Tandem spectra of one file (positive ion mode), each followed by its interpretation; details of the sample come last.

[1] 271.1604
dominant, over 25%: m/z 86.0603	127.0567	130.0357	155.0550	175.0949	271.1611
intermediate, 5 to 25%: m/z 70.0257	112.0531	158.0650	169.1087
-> Small ions: 169.1087 C7H13N4O+, 86.0603 C4H8NO+. RT = 1.6 min

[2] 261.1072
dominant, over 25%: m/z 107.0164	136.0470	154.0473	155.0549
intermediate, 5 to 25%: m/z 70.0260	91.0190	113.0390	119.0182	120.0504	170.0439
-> Neutral losses: C3H9NO2 to 170.0439. Small ions: 113.0390 C9H5+. RT = 1.5 min

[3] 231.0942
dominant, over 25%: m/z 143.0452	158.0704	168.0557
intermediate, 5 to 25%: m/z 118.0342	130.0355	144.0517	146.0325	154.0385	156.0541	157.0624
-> Unassigned. RT = 1.5 min

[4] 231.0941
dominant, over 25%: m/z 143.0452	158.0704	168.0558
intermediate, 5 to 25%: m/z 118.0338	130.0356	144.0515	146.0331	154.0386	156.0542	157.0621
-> Unassigned. RT = 1.6 min

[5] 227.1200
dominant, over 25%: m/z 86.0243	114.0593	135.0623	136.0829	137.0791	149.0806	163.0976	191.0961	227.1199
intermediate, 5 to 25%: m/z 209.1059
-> Unknown. RT = 1.4 min

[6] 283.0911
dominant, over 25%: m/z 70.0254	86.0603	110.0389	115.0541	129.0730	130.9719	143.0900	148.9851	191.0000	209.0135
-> Small ions: 115.0541 C9H7+, 86.0603 C4H8NO+. RT = 1.5 min

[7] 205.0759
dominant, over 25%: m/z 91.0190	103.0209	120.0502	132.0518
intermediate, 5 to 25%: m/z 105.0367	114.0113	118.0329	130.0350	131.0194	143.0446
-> Neutral losses: C3H9NO2 to 114.0113. RT = 1.5 min

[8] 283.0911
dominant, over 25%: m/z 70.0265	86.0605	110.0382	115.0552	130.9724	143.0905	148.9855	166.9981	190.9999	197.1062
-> Small ions: 86.0605 C4H8NO+. RT = 1.6 min

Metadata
Species named by the depositors: Skin microbe isolates
MS platform: impact HD
Preparation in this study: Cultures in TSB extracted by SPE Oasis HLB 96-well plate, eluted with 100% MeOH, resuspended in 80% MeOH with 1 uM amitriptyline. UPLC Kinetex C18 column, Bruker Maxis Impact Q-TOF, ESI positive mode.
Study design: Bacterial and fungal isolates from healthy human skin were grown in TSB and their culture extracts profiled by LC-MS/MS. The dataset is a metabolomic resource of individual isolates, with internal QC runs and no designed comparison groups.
Medium: TSB
Extract: SPE HLB, 100% MeOH elution
Material: culture extract of skin isolate
Setting: human skin isolate
Project: Human Skin Microbiome Isolates
Keywords: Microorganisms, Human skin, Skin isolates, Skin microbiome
